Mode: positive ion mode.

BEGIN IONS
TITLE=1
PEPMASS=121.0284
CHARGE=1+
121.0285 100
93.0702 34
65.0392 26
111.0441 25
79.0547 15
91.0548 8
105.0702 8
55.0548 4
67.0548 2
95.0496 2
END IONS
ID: Composition C7H5O2+; not identified further. tR 194 s.

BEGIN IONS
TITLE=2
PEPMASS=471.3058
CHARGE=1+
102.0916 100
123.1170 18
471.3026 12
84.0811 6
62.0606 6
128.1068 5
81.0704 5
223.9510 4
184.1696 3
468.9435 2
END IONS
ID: Best ion formula, uncertain: C24H43N2O7+. tR 196 s.
Annotated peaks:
471.3026 C24H43N2O7+ precursor
128.1068 C7H14NO+
123.1170 C9H15+
102.0916 C5H12NO+
84.0811 C5H10N+
81.0704 C6H9+
62.0606 C2H8NO+

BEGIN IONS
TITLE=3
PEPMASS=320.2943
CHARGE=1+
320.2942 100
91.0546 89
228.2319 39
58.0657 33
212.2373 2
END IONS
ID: Ion C21H38NO+, likely [M]+ of C21H38NO; structure open. Class: Benzene and substituted derivatives. tR 198 s.
Annotated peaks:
320.2942 C21H38NO+ precursor
228.2319 C14H30NO+
91.0546 C7H7+
58.0657 C3H8N+
Structure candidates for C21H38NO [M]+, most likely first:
benzyl-(12-hydroxydodecyl)-dimethylazanium, C[N+](C)(CCCCCCCCCCCCO)Cc1ccccc1, p=30%
benzyl-(2-hydroxydodecyl)-dimethylazanium, CCCCCCCCCCC(O)C[N+](C)(C)Cc1ccccc1, p=12%
benzyl-(11-hydroxydodecyl)-dimethylazanium, CC(O)CCCCCCCCCC[N+](C)(C)Cc1ccccc1, p=10%
not listed, p=48%

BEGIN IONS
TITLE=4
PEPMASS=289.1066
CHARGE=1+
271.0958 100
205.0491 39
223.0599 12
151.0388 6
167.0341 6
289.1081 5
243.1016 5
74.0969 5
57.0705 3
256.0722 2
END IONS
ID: Ion C16H17O5+, likely [M+H]+ of C16H16O5; structure open. tR 198 s.

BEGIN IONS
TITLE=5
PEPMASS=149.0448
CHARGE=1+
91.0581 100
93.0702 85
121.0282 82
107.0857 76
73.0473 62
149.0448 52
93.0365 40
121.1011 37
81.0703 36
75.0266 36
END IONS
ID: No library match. No formula scored well. tR 198 s.

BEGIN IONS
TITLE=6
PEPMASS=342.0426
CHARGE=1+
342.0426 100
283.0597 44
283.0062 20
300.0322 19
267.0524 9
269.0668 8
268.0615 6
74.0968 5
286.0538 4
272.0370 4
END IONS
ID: Best ion formula, uncertain: C17H12NO5S+. tR 198 s.
Annotated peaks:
342.0426 C17H12NO5S+ precursor
300.0322 C15H10NO4S+
286.0538 C15H12NO3S+
283.0597 C16H11O5+
268.0615 C15H10NO4+
267.0524 C15H9NO4+•

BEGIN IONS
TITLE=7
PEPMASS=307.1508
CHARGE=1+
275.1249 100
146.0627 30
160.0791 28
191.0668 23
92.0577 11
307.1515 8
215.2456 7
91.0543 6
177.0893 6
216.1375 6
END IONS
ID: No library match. Candidate ion formulas, none certain: C13H27N2O2S2+ (40% of fragment height). Precursor loses CH4O to 275.1249. Fragments with one fitting formula: 91.0543 C7H7+. tR 200 s.

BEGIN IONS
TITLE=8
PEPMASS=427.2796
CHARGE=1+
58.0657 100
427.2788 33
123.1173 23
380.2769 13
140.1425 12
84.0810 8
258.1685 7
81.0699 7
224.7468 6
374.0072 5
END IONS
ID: Ion C22H39N2O6+, likely [M+H]+ of C22H38N2O6; structure open. tR 200 s.
Annotated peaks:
427.2788 C22H39N2O6+ precursor
123.1173 C9H15+
84.0810 C5H10N+
81.0699 C6H9+
58.0657 C3H8N+

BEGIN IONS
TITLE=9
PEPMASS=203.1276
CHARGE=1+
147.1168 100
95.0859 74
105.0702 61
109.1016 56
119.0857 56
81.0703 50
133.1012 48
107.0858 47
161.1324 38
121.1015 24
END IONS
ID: Ion C10H19O4+, likely [M+H]+ of C10H18O4; structure open. tR 202 s.
Annotated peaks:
121.1015 C9H13+
119.0857 C9H11+
109.1016 C8H13+
107.0858 C8H11+
105.0702 C8H9+
95.0859 C7H11+
81.0703 C6H9+
Structure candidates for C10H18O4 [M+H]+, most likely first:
Sebacic acid, O=C(O)CCCCCCCCC(=O)O, p=7%
Dibutyl oxalate, CCCCOC(=O)C(=O)OCCCC, p=3%
not listed, p=90%

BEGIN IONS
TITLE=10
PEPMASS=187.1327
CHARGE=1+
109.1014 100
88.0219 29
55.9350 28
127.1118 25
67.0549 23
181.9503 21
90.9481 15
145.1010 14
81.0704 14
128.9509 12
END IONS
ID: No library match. Candidate ion formulas, none certain: C10H19O3+ (47% of fragment height). If right, neutral C10H18O3, [M+H]+. If C10H19O3+: assigned ions: 127.1118 C8H15O+, 109.1014 C8H13+, 81.0704 C6H9+, 67.0549 C5H7+. Precursor loses C2H4O2 to 127.1118. tR 202 s.

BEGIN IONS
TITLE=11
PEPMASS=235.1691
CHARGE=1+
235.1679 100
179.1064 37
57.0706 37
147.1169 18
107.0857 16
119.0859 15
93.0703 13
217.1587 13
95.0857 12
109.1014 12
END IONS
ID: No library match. No formula scored well. Precursor loses H2O to 217.1587, C4H8 to 179.1064. Fragments with one fitting formula: 147.1169 C11H15+, 119.0859 C9H11+, 109.1014 C8H13+, 107.0857 C8H11+, 95.0857 C7H11+, 93.0703 C7H9+. tR 202 s.

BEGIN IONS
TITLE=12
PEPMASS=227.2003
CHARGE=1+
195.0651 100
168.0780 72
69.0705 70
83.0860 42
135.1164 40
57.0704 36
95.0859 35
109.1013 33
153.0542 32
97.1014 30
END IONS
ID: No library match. No formula scored well. Fragments with one fitting formula: 109.1013 C8H13+, 97.1014 C7H13+, 95.0859 C7H11+, 83.0860 C6H11+, 69.0705 C5H9+, 57.0704 C4H9+. tR 204 s.

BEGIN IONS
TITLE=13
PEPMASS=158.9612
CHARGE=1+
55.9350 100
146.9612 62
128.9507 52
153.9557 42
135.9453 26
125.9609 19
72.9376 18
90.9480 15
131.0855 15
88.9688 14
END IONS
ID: Reads as inorganic or metal-containing ion. tR 204 s.

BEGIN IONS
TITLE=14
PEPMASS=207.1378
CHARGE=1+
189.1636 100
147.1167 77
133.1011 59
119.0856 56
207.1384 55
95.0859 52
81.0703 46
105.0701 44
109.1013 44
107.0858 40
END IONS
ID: Composition C13H19O2+; not identified further. tR 205 s.
Annotated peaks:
207.1384 C13H19O2+ precursor
147.1167 C11H15+
133.1011 C10H13+
119.0856 C9H11+
109.1013 C8H13+
107.0858 C8H11+
105.0701 C8H9+
95.0859 C7H11+
81.0703 C6H9+

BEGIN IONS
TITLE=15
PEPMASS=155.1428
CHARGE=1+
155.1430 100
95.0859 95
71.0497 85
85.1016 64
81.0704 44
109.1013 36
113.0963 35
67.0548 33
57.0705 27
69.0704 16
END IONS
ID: Ion C10H19O+, likely [M+H]+ of C10H18O; structure open. tR 206 s.
Annotated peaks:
155.1430 C10H19O+ precursor
113.0963 C7H13O+
109.1013 C8H13+
95.0859 C7H11+
85.1016 C6H13+
81.0704 C6H9+
71.0497 C4H7O+
69.0704 C5H9+
67.0548 C5H7+
57.0705 C4H9+

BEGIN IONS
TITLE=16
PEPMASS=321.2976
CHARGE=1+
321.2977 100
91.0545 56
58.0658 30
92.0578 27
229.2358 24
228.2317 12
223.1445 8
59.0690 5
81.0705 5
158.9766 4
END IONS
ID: Best ion formula, uncertain: C21H38NO+. The selected precursor is its M+1 isotope peak. tR 206 s.

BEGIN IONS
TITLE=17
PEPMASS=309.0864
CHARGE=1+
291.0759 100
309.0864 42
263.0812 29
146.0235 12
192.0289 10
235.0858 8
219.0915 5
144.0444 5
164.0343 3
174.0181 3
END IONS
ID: Ion C17H13N2O4+, likely [M+H]+ of C17H12N2O4; structure open. tR 207 s.

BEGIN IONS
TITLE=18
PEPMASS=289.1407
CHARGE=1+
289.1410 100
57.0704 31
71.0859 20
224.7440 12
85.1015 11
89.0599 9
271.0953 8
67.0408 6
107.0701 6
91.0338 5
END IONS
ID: Best ion formula, uncertain: C15H22NaO4+. This ion alone may not settle the call. tR 207 s.
Annotated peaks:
289.1410 C15H22NaO4+ precursor
107.0701 C4H11O3+
85.1015 C6H13+
71.0859 C5H11+
57.0704 C4H9+

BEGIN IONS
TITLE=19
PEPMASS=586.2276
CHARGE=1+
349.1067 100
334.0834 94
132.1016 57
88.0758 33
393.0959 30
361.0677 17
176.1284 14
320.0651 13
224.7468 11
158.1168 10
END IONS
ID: [M+H]+ of C30H35NO11; probably Pyrromycin, CCC1(O)CC(OC2CC(N(C)C)C(O)C(C)O2)c2c(cc3c(c2O)C(=O)c2c(O)ccc(O)c2C3=O)C1C(=O)OC or a near isomer. Class: Anthracyclines. tR 208 s.
Annotated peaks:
349.1067 C21H17O5+
334.0834 C20H14O5+•
176.1284 C8H18NO3+
132.1016 C6H14NO2+
88.0758 C4H10NO+
Structure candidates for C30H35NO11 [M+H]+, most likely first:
Pyrromycin, CCC1(O)CC(OC2CC(N(C)C)C(O)C(C)O2)c2c(cc3c(c2O)C(=O)c2c(O)ccc(O)c2C3=O)C1C(=O)OC, p=43%
Epelmycin D, CCC1(O)CC(OC2CC(N(C)C)C(O)C(C)O2)c2c(O)c3c(c(O)c2C1C(=O)OC)C(=O)c1cccc(O)c1C3=O, p=31%
CCC1(O)CC(OC2CC(N(C)C)C(O)C(C)O2)c2c(cc3c(c2O)C(=O)c2c(O)cc(O)cc2C3=O)C1C(=O)OC, p=7%
not listed, p=19%

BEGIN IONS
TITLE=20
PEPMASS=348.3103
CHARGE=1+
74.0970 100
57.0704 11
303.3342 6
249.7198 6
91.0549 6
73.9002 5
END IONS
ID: Best ion formula, uncertain: C19H42NO4+. tR 209 s.
Annotated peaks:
91.0549 C7H7+
74.0970 C4H12N+
57.0704 C4H9+

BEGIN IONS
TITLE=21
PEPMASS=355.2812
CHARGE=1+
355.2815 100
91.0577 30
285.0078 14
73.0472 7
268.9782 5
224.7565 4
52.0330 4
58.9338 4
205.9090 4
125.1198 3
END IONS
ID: Reads as siloxane background ion. tR 212 s.

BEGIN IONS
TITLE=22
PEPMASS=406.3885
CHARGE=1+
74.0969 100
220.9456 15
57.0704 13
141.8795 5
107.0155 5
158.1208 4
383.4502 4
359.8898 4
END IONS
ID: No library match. No formula scored well. Fragments with one fitting formula: 74.0969 C4H12N+, 57.0704 C4H9+. tR 212 s.

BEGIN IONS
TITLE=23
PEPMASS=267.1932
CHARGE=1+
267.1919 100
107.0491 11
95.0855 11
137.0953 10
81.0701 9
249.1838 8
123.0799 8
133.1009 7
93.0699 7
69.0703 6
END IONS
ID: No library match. No formula scored well. Precursor loses H2O to 249.1838. Fragments with one fitting formula: 69.0703 C5H9+. tR 213 s.

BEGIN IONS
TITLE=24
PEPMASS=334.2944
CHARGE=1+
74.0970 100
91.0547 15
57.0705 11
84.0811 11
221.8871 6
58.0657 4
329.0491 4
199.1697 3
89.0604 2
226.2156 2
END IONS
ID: Best ion formula, uncertain: C18H40NO4+. tR 215 s.
Annotated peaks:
91.0547 C7H7+
57.0705 C4H9+

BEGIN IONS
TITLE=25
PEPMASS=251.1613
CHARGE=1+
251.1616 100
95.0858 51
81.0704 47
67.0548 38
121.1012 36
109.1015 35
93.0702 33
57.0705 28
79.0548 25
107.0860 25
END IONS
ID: Best ion formula, uncertain: C13H24NaO3+. tR 216 s.
Annotated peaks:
251.1616 C13H24NaO3+ precursor
121.1012 C9H13+
109.1015 C8H13+
107.0860 C8H11+
95.0858 C7H11+
93.0702 C7H9+
81.0704 C6H9+
79.0548 C6H7+
67.0548 C5H7+
57.0705 C4H9+

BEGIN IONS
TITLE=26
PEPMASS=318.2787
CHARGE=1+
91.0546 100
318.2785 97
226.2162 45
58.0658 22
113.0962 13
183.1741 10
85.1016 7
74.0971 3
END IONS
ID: Ion C21H36NO+, likely [M]+ of C21H36NO; structure open. tR 217 s.
Annotated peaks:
318.2785 C21H36NO+ precursor
226.2162 C14H28NO+
183.1741 C12H23O+
113.0962 C7H13O+
91.0546 C7H7+
85.1016 C6H13+
58.0658 C3H8N+
Structure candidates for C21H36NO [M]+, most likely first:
CCCCCCC(=O)CCCCC[N+](C)(C)Cc1ccccc1 (in silico), p=18%
not listed, p=82%

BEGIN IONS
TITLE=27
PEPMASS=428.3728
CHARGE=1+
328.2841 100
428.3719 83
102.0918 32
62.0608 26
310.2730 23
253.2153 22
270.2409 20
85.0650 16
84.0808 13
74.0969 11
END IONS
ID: Composition C25H50NO4+; not identified further. tR 218 s.

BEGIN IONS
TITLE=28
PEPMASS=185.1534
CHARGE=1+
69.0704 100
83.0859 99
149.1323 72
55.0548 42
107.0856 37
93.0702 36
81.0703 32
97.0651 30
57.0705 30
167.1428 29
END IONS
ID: [M+H]+ of C11H20O2; probably delta-Undecalactone, CCCCCCC1CCCC(=O)O1 or a near isomer. tR 220 s.
Annotated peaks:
167.1428 C11H19O+
149.1323 C11H17+
107.0856 C8H11+
97.0651 C6H9O+
93.0702 C7H9+
83.0859 C6H11+
81.0703 C6H9+
69.0704 C5H9+
57.0705 C4H9+
55.0548 C4H7+
Structure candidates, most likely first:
delta-Undecalactone, CCCCCCC1CCCC(=O)O1 as [M+H]+, p=22%
11-hydroxyundecanoic acid, O=C(O)CCCCCCCCCCO as [M+H-H2O]+, p=6%
CCCCCCC1(C)CCC(=O)O1 as [M+H]+, p=4%
not listed, p=68%

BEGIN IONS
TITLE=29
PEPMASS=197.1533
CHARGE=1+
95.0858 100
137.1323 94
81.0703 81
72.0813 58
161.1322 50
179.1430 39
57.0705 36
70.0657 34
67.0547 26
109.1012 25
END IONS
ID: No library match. No formula scored well. Precursor loses H2O to 179.1430, 2 H2O to 161.1322, C2H4O2 to 137.1323. Fragments with one fitting formula: 137.1323 C10H17+, 109.1012 C8H13+, 95.0858 C7H11+, 81.0703 C6H9+, 67.0547 C5H7+. tR 222 s.

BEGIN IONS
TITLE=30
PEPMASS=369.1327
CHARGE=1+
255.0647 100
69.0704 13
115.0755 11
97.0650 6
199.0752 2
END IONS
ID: Ion C21H21O6+, likely [M+H]+ of C21H20O6; structure open. tR 223 s.

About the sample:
Species: Streptomyces sp.
MS platform: Q Exactive HF
Project: Tuebingen Natural Product discover Class
MassIVE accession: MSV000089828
